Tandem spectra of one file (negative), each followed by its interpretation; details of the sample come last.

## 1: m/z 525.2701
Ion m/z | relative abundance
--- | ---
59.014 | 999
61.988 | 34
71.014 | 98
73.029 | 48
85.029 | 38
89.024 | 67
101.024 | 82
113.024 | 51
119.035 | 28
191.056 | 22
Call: Ion formula probably C27H41O10-. Estimated probability 0.65. Collision energy 27.5.
Peak assignments: 59.014 C2H3O2-; 71.014 C3H3O2-; 73.029 C3H5O2-; 89.024 C3H5O3-; 101.024 C4H5O3-; 113.024 C5H5O3-

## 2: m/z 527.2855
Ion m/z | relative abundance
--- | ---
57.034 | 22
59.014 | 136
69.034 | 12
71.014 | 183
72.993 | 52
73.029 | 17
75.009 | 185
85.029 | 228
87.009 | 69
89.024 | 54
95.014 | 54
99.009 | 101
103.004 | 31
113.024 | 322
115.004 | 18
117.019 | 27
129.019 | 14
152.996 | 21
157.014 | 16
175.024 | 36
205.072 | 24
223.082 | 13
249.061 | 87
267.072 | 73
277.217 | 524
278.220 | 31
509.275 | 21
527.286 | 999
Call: Likely formula C27H44O10 ([M-H]-, ion C27H43O10-). Estimated probability 0.99. Collision energy 27.5.
Peak assignments: 57.034 C3H5O-; 59.014 C2H3O2-; 71.014 C3H3O2-; 72.993 C2HO3-; 75.009 C2H3O3-; 85.029 C4H5O2-; 87.009 C3H3O3-; 89.024 C3H5O3-; 95.014 C5H3O2-; 99.009 C4H3O3-; 103.004 C3H3O4-; 113.024 C5H5O3-; 117.019 C4H5O4-; 175.024 C6H7O6-; 205.072 C8H13O6-; 267.072 C9H15O9-; 527.286 precursor
Chance of each structure for C27H44O10 [M-H]-: 0.15 CCC=CCC=CCC=CCCCCCCCC(=O)OCC(O)COC1OC(C(=O)O)C(O)C(O)C1O (in silico); 0.03 CCC=CCC=CCC=CCCCCCCCC(=O)OCC(CO)OC1OC(C(=O)O)C(O)C(O)C1O (in silico); 0.82 not listed

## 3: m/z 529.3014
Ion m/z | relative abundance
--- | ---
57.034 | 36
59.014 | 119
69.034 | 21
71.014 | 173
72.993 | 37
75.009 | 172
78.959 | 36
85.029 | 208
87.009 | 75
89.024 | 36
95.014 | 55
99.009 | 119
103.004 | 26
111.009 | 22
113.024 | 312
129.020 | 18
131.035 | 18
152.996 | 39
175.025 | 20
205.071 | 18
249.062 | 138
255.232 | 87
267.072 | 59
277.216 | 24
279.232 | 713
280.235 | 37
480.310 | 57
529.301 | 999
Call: Ion formula C27H45O10-; adduct and structure open. Likely class: Fatty Acyls. Estimated probability 1.00. Collision energy 27.5.
Peak assignments: 57.034 C3H5O-; 59.014 C2H3O2-; 71.014 C3H3O2-; 72.993 C2HO3-; 75.009 C2H3O3-; 85.029 C4H5O2-; 87.009 C3H3O3-; 89.024 C3H5O3-; 95.014 C5H3O2-; 99.009 C4H3O3-; 113.024 C5H5O3-; 249.062 C9H13O8-; 267.072 C9H15O9-; 529.301 precursor

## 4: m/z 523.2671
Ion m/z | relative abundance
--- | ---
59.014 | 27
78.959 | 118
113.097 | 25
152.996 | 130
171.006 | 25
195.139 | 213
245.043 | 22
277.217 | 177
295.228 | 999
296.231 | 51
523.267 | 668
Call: Ion formula C24H44O10P-; adduct and structure open. Collision energy 27.5.

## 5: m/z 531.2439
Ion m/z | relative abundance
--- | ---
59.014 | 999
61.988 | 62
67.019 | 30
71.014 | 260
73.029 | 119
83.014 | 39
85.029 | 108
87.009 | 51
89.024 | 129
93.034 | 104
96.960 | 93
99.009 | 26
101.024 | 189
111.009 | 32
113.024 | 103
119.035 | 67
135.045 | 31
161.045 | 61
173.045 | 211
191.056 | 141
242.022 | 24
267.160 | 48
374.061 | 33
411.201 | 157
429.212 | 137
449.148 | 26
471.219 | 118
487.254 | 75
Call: Small ions: 113.024 C5H5O3-, 101.024 C4H5O3-, 93.034 C6H5O-, 89.024 C3H5O3-, 87.009 C3H3O3-, 85.029 C4H5O2-, 73.029 C3H5O2-, 71.014 C3H3O2-, 59.014 C2H3O2-. No formula scored well. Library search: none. Collision energy 27.5.

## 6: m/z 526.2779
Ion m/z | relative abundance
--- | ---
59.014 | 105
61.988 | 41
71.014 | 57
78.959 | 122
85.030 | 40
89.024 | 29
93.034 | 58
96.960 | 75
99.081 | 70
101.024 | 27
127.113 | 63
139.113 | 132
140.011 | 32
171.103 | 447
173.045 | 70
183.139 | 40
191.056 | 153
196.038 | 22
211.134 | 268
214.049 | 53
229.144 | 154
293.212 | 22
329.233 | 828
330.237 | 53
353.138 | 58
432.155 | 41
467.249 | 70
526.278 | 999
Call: Small ions: 139.113 C9H15O-, 127.113 C8H15O-, 99.081 C6H11O-, 93.034 C6H5O-, 71.014 C3H3O2-, 59.014 C2H3O2-. Ranked ion formulas (unconfirmed): C26H44N3O4S2-, score 0.11. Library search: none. Collision energy 27.5.

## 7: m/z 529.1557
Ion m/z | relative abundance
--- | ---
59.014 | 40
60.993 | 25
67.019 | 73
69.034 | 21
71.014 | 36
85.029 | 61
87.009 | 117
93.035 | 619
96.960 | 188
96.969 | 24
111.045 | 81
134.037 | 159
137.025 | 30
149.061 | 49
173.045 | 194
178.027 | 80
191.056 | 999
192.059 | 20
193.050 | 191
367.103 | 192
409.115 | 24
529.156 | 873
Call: [M-H]- of C23H30O14; a weak lead is COc1cc(C=CC(=O)OC2CC(O)(C(=O)O)CC(O)C2O)ccc1OC1OC(CO)C(O)C(O)C1O or something close to it. Estimated probability 0.53. Collision energy 27.5.
Peak assignments: 59.014 C2H3O2-; 67.019 C4H3O-; 85.029 C4H5O2-; 87.009 C3H3O3-; 93.035 C6H5O-; 111.045 C6H7O2-; 134.037 C8H6O2-•; 149.061 C9H9O2-; 173.045 C7H9O5-; 191.056 C7H11O6-; 193.050 C10H9O4-; 529.156 precursor
Chance of each structure for C23H30O14 [M-H]-: 0.19 COc1cc(C=CC(=O)OC2CC(O)(C(=O)O)CC(O)C2O)ccc1OC1OC(CO)C(O)C(O)C1O; 0.81 not listed

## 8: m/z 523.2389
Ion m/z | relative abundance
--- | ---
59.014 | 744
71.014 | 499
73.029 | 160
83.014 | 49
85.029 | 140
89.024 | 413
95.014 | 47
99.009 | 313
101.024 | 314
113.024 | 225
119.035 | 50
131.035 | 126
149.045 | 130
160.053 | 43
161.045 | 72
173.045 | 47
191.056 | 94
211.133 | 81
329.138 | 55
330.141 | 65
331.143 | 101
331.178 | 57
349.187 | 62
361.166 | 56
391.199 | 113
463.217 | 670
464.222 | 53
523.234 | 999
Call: Precursor loses C5H8O4 to 391.199. Small ions: 113.024 C5H5O3-, 101.024 C4H5O3-, 99.009 C4H3O3-, 95.014 C5H3O2-, 89.024 C3H5O3-, 85.029 C4H5O2-, 83.014 C4H3O2-, 73.029 C3H5O2-, 71.014 C3H3O2-, 59.014 C2H3O2-. No formula scored well. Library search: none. Collision energy 27.5.

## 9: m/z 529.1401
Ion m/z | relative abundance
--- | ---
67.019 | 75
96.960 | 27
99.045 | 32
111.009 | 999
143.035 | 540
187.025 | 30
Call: Small ions: 111.009 C5H3O3-, 67.019 C4H3O-. Ranked ion formulas (unconfirmed): C24H25N4O8S-, score 0.29. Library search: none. Collision energy 27.5.

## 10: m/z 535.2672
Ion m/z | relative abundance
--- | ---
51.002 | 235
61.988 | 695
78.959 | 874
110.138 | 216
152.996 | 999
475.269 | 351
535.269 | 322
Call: Ion formula probably C25H44O10P-. Estimated probability 0.72. Collision energy 27.5.
Peak assignments: 78.959 O3P-; 152.996 C3H6O5P-; 535.269 precursor

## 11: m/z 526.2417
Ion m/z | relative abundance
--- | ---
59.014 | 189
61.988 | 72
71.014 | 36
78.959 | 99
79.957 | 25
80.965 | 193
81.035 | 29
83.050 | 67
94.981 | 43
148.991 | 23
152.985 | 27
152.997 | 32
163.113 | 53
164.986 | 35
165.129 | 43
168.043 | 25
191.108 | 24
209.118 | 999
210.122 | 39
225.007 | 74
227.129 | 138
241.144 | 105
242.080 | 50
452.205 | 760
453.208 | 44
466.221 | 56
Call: Small ions: 83.050 C5H7O-, 59.014 C2H3O2-. No formula scored well. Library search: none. Collision energy 27.5.

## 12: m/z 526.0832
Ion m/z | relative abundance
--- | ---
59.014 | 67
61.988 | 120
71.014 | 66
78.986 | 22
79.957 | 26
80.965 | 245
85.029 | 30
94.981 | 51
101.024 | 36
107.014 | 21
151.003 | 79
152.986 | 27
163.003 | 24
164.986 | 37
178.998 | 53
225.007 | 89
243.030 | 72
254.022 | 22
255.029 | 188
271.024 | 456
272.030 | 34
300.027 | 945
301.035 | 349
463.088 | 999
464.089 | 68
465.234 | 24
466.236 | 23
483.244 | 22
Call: Small ions: 71.014 C3H3O2-, 59.014 C2H3O2-. No formula scored well. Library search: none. Collision energy 27.5.

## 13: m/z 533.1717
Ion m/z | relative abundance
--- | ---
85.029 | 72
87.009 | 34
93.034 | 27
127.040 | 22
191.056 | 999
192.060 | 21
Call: Ion formula probably C19H33O17-. Estimated probability 0.82. Collision energy 27.5.
Peak assignments: 85.029 C4H5O2-; 191.056 C7H11O6-

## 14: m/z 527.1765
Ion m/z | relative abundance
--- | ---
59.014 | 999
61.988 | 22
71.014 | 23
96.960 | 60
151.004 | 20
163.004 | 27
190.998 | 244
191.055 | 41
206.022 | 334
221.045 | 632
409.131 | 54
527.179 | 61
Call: Ion formula probably C24H31O13-. Estimated probability 0.79. Collision energy 27.5.
Peak assignments: 59.014 C2H3O2-; 206.022 C10H6O5-•; 221.045 C11H9O5-; 409.131 C23H21O7-; 527.179 precursor

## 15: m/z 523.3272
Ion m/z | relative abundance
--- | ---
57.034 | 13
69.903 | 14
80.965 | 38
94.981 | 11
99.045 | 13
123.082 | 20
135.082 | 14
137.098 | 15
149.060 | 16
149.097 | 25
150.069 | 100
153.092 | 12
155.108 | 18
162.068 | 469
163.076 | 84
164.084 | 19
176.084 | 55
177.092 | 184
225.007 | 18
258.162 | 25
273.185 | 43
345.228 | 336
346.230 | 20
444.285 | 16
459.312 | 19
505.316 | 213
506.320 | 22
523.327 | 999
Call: Ion formula probably C29H47O8-. Estimated probability 0.79. Collision energy 27.5.
Peak assignments: 123.082 C8H11O-; 149.097 C10H13O-; 150.069 C9H10O2-•; 162.068 C10H10O2-•; 163.076 C10H11O2-; 176.084 C11H12O2-•; 177.092 C11H13O2-; 459.312 C28H43O5- loss of CH2O2 + H2O; 523.327 precursor

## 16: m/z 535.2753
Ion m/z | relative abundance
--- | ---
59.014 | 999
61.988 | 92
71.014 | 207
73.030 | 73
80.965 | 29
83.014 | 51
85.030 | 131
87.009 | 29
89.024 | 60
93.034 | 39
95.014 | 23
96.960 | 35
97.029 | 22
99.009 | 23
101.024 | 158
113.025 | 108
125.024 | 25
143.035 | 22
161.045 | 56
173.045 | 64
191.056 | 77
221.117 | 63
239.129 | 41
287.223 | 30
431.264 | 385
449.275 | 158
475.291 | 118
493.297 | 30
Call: Ion formula probably C25H43O12-. Estimated probability 0.82. Collision energy 27.5.
Peak assignments: 59.014 C2H3O2-; 71.014 C3H3O2-; 73.030 C3H5O2-; 83.014 C4H3O2-; 85.030 C4H5O2-; 89.024 C3H5O3-; 101.024 C4H5O3-; 113.025 C5H5O3-; 161.045 C6H9O5-; 173.045 C7H9O5-; 191.056 C7H11O6-; 239.129 C13H19O4-

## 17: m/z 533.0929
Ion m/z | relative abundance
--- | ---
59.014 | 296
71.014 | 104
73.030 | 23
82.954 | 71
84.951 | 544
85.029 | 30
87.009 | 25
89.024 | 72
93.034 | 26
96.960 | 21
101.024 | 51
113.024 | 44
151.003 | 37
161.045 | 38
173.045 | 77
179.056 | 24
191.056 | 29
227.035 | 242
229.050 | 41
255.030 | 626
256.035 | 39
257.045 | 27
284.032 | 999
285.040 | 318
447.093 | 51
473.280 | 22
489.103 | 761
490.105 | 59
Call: Ion formula C24H21O14-; adduct and structure open. Collision energy 27.5.

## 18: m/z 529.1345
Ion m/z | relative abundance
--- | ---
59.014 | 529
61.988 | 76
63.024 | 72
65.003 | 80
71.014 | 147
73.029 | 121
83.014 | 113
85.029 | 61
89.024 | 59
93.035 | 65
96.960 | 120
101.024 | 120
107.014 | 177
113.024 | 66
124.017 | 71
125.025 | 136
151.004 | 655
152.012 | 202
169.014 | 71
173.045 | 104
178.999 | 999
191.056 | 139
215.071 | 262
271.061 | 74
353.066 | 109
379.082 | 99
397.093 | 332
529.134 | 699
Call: Ion formula probably C26H25O12-. Estimated probability 0.61. Collision energy 27.5.
Peak assignments: 59.014 C2H3O2-; 63.024 C5H3-; 65.003 C4HO-; 71.014 C3H3O2-; 73.029 C3H5O2-; 83.014 C4H3O2-; 85.029 C4H5O2-; 89.024 C3H5O3-; 93.035 C6H5O-; 101.024 C4H5O3-; 113.024 C5H5O3-; 125.025 C6H5O3-; 152.012 C7H4O4-•; 169.014 C7H5O5-; 173.045 C7H9O5-; 191.056 C7H11O6-; 215.071 C13H11O3-; 397.093 C21H17O8-; 529.134 precursor

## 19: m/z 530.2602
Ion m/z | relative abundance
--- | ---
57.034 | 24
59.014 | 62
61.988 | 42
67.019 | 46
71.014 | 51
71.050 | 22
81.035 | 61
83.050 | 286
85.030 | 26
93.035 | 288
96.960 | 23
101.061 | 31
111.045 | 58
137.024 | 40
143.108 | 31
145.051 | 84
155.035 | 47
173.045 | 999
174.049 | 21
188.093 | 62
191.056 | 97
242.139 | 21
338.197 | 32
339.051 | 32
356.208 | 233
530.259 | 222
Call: Small ions: 111.045 C6H7O2-, 93.035 C6H5O-, 83.050 C5H7O-, 81.035 C5H5O-, 71.014 C3H3O2-, 59.014 C2H3O2-. No formula scored well. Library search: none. Collision energy 27.5.

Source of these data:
Source given for the study: Calystegia hederacea
MS platform: Q Exactive
Title: Reference metabolome of Calystegia hederacea, several tissues, redundant spectra removed
